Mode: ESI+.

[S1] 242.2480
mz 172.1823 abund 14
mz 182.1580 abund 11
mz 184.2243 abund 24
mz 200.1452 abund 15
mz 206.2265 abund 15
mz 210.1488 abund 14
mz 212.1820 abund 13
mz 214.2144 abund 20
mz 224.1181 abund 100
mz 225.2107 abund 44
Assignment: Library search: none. No formula scored well. Mass differences fit 2 H2O to 206.2265. By mass alone: 172.1823 C9H22N3+. Retention 21.4 min.

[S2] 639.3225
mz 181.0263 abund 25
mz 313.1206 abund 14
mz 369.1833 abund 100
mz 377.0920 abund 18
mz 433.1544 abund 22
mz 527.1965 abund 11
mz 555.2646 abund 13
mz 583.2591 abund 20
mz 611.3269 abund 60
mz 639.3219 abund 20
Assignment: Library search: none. Tentative formulas, best first: C42H43N2O4+, score 0.22. Mass differences fit CO to 611.3269, C4H8 to 583.2591. Retention 22.5 min.

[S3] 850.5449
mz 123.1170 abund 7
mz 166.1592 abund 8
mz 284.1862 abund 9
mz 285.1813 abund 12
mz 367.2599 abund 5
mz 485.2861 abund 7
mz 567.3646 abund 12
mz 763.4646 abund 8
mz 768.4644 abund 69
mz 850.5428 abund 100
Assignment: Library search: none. No formula scored well. By mass alone: 166.1592 C11H20N+, 123.1170 C9H15+. Retention 22.1 min.

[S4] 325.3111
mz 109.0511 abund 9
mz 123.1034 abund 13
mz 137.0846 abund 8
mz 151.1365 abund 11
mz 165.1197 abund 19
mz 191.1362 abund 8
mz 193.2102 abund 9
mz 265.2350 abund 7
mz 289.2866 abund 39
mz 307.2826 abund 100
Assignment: Ion formula C21H41O2+; adduct and structure open. This scan alone may not settle the call. Much of the strong signal is not assigned to this ion. Retention 22.0 min.

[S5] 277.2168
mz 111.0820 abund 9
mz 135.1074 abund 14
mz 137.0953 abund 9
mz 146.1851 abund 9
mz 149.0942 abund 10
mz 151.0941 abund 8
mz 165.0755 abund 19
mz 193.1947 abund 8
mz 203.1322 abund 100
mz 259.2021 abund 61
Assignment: Ion formula C18H29O2+; adduct and structure open. This scan alone may not settle the call. Much of the strong signal is not assigned to this ion. Retention 21.4 min.

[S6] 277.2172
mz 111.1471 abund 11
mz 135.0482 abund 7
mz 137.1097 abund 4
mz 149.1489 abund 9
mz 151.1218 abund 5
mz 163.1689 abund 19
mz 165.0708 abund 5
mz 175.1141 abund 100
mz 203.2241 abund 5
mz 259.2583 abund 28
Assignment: Ion formula probably C18H29O2+. This scan alone may not settle the call. Much of the strong signal is not assigned to this ion. Retention 22.4 min.

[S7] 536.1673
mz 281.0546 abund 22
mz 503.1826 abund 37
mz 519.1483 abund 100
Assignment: Reads as siloxane background ion. This scan alone may not settle the call. Retention 22.6 min.

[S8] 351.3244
mz 109.1014 abund 1
mz 127.0729 abund 11
mz 239.1983 abund 25 C11H23N6+
mz 351.3238 abund 100 C19H39N6+ precursor
Assignment: C19H39N6+; most likely C19H38N6 as [M+H]+. No structure assigned. Retention 22.4 min.
Structure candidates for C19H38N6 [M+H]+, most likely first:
- CC(C)(C)CC(C)(C)Nc1nc(N)nc(NC(C)(C)CC(C)(C)C)n1 (in silico), p=0.18
- not listed, p=0.82

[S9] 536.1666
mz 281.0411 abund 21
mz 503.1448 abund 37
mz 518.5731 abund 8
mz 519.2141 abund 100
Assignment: Reads as siloxane background ion. This scan alone may not settle the call. Retention 21.6 min.

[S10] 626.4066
mz 341.2381 abund 39
mz 553.3448 abund 18
mz 609.3777 abund 100 C37H53O7+ (loss of NH3)
Assignment: Ion formula C37H56NO7+; adduct and structure open. Class: Benzene and substituted derivatives. This scan alone may not settle the call. Retention 22.1 min.

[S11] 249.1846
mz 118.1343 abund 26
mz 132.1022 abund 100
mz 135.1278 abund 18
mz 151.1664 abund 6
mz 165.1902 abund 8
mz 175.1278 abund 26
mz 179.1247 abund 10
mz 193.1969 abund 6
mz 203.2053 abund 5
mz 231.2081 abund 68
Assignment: Ion formula C16H25O2+; adduct and structure open. This scan alone may not settle the call. Much of the strong signal is not assigned to this ion. Retention 21.2 min.

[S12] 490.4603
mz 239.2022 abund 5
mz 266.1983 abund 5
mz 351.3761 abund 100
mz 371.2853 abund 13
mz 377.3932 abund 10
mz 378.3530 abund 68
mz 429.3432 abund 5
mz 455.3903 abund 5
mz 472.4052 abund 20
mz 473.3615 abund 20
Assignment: Ion formula C28H56N7+; adduct and structure open. This scan alone may not settle the call. Retention 21.9 min.

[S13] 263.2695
mz 95.0858 abund 19 C7H11+
mz 97.1015 abund 12 C7H13+
mz 109.1014 abund 20 C8H13+
mz 121.1015 abund 9 C9H13+
mz 123.1172 abund 16 C9H15+
mz 132.1386 abund 100 C7H18NO+
mz 135.1171 abund 7 C10H15+
mz 137.0964 abund 8
mz 137.1327 abund 9 C10H17+
mz 245.2267 abund 23
Assignment: Ion formula probably C14H35N2O2+. The call may need more than this one scan. Retention 21.8 min.

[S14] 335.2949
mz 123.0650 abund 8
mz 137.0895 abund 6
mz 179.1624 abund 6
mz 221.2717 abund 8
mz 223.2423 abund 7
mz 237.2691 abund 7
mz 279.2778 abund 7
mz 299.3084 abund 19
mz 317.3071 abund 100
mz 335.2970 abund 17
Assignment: Ion formula C22H39O2+; adduct and structure open. This scan alone may not settle the call. Much of the strong signal is not assigned to this ion. Retention 21.3 min.

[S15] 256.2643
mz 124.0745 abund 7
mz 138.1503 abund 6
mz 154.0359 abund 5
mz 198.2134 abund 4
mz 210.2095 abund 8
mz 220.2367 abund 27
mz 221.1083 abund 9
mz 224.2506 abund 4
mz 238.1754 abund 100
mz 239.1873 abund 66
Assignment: Ion formula probably C16H34NO+. This scan alone may not settle the call. Retention 22.5 min.

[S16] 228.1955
mz 95.0857 abund 28 C7H11+
mz 97.1013 abund 14 C7H13+
mz 109.1013 abund 36 C8H13+
mz 133.1013 abund 13 C10H13+ (loss of C3H13NO2)
mz 151.1480 abund 11 C11H19+ (loss of C2H7NO2)
mz 175.1481 abund 84 C13H19+ (loss of 2 H2O + NH3)
mz 193.1587 abund 58 C13H21O+ (loss of H2O + NH3)
mz 210.1853 abund 53 C13H24NO+ (loss of H2O)
mz 211.1694 abund 30 C13H23O2+ (loss of NH3)
mz 228.1954 abund 100 C13H26NO2+ precursor
Assignment: Ion formula C13H26NO2+; adduct and structure open. This scan alone may not settle the call. Retention 21.2 min.

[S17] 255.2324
mz 95.0858 abund 3 C7H11+
mz 97.1014 abund 2 C7H13+
mz 100.1123 abund 3
mz 109.1014 abund 2 C8H13+
mz 121.1012 abund 1 C9H13+
mz 123.1173 abund 2 C9H15+
mz 199.1475 abund 1
mz 219.2105 abund 1 C16H27+ (loss of 2 H2O)
mz 237.2221 abund 1 C16H29O+ (loss of H2O)
mz 255.2320 abund 100 C16H31O2+ precursor
Assignment: Ion formula C16H31O2+; adduct and structure open. Retention 21.4 min.

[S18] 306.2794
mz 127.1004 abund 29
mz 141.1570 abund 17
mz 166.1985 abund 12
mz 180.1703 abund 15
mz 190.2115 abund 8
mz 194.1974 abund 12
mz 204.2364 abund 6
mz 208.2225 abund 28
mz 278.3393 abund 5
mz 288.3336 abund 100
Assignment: Ion formula C20H36NO+; adduct and structure open. This scan alone may not settle the call. Much of the strong signal is not assigned to this ion. Retention 21.3 min.

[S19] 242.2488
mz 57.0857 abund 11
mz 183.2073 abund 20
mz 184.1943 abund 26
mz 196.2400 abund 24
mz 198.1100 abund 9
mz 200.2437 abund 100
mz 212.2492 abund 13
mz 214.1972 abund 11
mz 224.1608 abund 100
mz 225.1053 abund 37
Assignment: Ion formula probably C15H32NO+. This scan alone may not settle the call. Retention 22.6 min.

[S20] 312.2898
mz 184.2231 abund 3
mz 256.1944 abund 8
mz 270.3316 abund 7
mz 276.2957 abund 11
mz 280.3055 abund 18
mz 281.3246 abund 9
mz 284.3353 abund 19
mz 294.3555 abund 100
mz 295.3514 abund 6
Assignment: Ion formula probably C19H38NO2+. Retention 21.7 min.

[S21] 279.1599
mz 95.0859 abund 13 C7H11+
mz 109.1014 abund 14 C8H13+
mz 111.0809 abund 8 C7H11O+
mz 121.1010 abund 11 C9H13+
mz 123.1169 abund 15 C9H15+
mz 135.0808 abund 9 C9H11O+
mz 137.1328 abund 14 C10H17+
mz 149.0236 abund 100 C8H5O3+
mz 261.2216 abund 20
mz 261.2576 abund 9
Assignment: C16H23O4+; most likely C16H22O4 as [M+H]+. No structure assigned. Class: Benzene and substituted derivatives. Retention 21.8 min.
Structure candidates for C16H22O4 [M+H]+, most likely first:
- Dibutyl phthalate, CCCCOC(=O)c1ccccc1C(=O)OCCCC, p=0.20
- Diisobutyl phthalate, CC(C)COC(=O)c1ccccc1C(=O)OCC(C)C, p=0.11
- MEHP, CCCCC(CC)COC(=O)c1ccccc1C(=O)O, p=0.06
- Octyl hydrogen phthalate, CCCCCCCCOC(=O)c1ccccc1C(=O)O, p=0.04
- not listed, p=0.59

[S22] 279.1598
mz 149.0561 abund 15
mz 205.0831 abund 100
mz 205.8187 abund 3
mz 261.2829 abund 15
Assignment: Ion formula C16H23O4+; adduct and structure open. This scan alone may not settle the call. Much of the strong signal is not assigned to this ion. Retention 22.9 min.

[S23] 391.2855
mz 95.0858 abund 21 C7H11+
mz 109.1014 abund 41 C8H13+
mz 119.0858 abund 17 C9H11+
mz 123.1171 abund 36 C9H15+
mz 148.9907 abund 17
mz 149.0235 abund 100 C8H5O3+
mz 149.0598 abund 25 C9H9O2+
mz 149.1329 abund 17 C11H17+
mz 151.1482 abund 18 C11H19+
mz 167.0011 abund 20
Assignment: Ion formula probably C24H39O4+. This scan alone may not settle the call. Retention 21.9 min.

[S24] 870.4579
mz 133.0651 abund 13 C9H9O+
mz 135.0806 abund 100 C9H11O+
mz 173.0963 abund 20 C12H13O+
mz 191.1069 abund 9 C12H15O2+
mz 285.1489 abund 50 C18H21O3+
mz 307.2635 abund 6 C20H35O2+
mz 325.1805 abund 65 C21H25O3+
mz 457.2379 abund 6 C30H33O4+
mz 569.2905 abund 27 C36H41O6+
mz 609.3218 abund 24 C39H45O6+
Assignment: C54H64NO9+; most likely C54H60O9 as [M+NH4]+. No structure assigned. Class: Benzene and substituted derivatives. Retention 21.2 min.
Structure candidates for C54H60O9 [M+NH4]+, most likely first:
- CC1(C)c2ccc(cc2)OCC(O)COc2ccc(cc2)C(C)(C)c2ccc(cc2)OCC(O)COc2ccc(cc2)C(C)(C)c2ccc(cc2)OCC(O)COc2ccc1cc2, p=0.16
- CC(C)(c1ccc(O)cc1)c1ccc(OCC(O)COc2ccc(C(C)(C)c3ccc(OCC(O)COc4ccc(C(C)(C)c5ccc(OCC6CO6)cc5)cc4)cc3)cc2)cc1 (in silico), p=0.06
- C=C(C)c1ccccc1OCC(O)COc1ccc(C(C)(C)c2ccc(OCC(O)COc3ccc(C(C)(C)c4ccc(OCC(O)COc5ccccc5)cc4)cc3)cc2)cc1 (in silico), p=0.03
- not listed, p=0.75

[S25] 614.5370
mz 460.4665 abund 10
mz 475.4930 abund 32
mz 501.5889 abund 9
mz 502.4950 abund 100 C34H64NO+
mz 503.4158 abund 4
mz 599.6599 abund 3
Assignment: Ion formula probably C36H72NO6+. This scan alone may not settle the call. Retention 22.1 min.

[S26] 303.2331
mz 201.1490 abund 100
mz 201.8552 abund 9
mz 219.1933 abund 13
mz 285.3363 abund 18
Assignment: Ion formula C20H31O2+; adduct and structure open. This scan alone may not settle the call. Much of the strong signal is not assigned to this ion. Retention 22.3 min.

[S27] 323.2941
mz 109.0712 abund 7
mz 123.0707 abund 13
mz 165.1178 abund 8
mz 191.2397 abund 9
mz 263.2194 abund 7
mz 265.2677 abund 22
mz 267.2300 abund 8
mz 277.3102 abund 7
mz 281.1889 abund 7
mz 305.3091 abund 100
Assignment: Ion formula probably C21H39O2+. This scan alone may not settle the call. Much of the strong signal is not assigned to this ion. Retention 21.2 min.

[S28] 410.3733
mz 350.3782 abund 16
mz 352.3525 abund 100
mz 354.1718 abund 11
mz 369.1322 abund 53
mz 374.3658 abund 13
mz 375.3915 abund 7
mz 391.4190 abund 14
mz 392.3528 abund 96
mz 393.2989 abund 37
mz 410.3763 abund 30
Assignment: Ion formula probably C24H48N3O2+. This scan alone may not settle the call. Much of the strong signal is not assigned to this ion. Retention 21.1 min.

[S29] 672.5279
mz 97.1012 abund 5 C7H13+
mz 103.0393 abund 5 C4H7O3+
mz 117.0912 abund 12 C6H13O2+
mz 133.0861 abund 100 C6H13O3+
mz 146.9821 abund 4
mz 177.1122 abund 27 C8H17O4+
mz 184.0735 abund 10
mz 309.2774 abund 6 C20H37O2+
mz 489.3552 abund 28
mz 613.3488 abund 5
Assignment: [M+NH4]+ of C34H70O11; a weak lead is CCCCCCCCCCCCCCOCCOCCOCCOCCOCCOCCOCCOCCOCCOCCO or something close to it. Class: Organooxygen compounds. Retention 22.4 min.
Structure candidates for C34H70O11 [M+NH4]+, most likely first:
- CCCCCCCCCCCCCCOCCOCCOCCOCCOCCOCCOCCOCCOCCOCCO, p=0.33
- not listed, p=0.67

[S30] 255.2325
mz 95.0858 abund 5 C7H11+
mz 97.1015 abund 11 C7H13+
mz 100.1124 abund 22
mz 101.1158 abund 4
mz 109.1015 abund 5 C8H13+
mz 111.1171 abund 6 C8H15+
mz 123.1173 abund 3 C9H15+
mz 135.1169 abund 4 C10H15+
mz 195.1386 abund 4
mz 255.2333 abund 100 C16H31O2+ precursor
Assignment: Ion formula C16H31O2+; adduct and structure open. Retention 22.9 min.

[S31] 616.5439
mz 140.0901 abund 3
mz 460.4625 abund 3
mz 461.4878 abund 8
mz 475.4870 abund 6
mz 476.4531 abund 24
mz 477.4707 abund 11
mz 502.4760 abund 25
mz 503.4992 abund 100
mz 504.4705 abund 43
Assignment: Reads as inorganic or metal-containing ion. This scan alone may not settle the call. Retention 21.9 min.

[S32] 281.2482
mz 95.0857 abund 12 C7H11+
mz 109.1014 abund 14 C8H13+
mz 123.1171 abund 11 C9H15+
mz 137.1327 abund 10 C10H17+
mz 151.1483 abund 10 C11H19+
mz 235.2422 abund 15 C17H31+ (loss of CH2O2)
mz 246.2300 abund 22
mz 263.2374 abund 22 C18H31O+ (loss of H2O)
mz 264.2407 abund 36
mz 281.2478 abund 100 C18H33O2+ precursor
Assignment: Ion formula C18H33O2+; adduct and structure open. Retention 21.6 min.

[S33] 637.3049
mz 337.0247 abund 7
mz 393.0873 abund 15 C15H23O8P2+
mz 469.1183 abund 4 C21H27O8P2+
mz 525.1818 abund 39 C25H35O8P2+
mz 581.2437 abund 100 C29H43O8P2+ (loss of C4H8)
mz 637.3065 abund 14 C33H51O8P2+ precursor
Assignment: Ion formula probably C33H51O8P2+. This ion alone may not settle the call. Retention 23.0 min.

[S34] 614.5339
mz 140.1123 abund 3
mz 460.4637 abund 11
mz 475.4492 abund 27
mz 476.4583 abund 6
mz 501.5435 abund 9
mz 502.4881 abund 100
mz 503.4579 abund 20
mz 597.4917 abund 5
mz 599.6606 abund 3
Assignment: Reads as inorganic or metal-containing ion. This scan alone may not settle the call. Retention 21.1 min.

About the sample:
Organism: Homo sapiens
Instrument: LTQ Orbitrap Velos
Preparation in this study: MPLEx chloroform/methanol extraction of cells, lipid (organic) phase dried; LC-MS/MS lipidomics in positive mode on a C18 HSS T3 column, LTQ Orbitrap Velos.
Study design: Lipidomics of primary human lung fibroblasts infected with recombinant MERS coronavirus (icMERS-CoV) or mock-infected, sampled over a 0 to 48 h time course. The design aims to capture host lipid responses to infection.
This injection: material: primary lung fibroblasts; method: lipidomics LC-MS/MS, HSST3 column, positive mode; treatment: mock infection (control); time: 24 h
Dataset: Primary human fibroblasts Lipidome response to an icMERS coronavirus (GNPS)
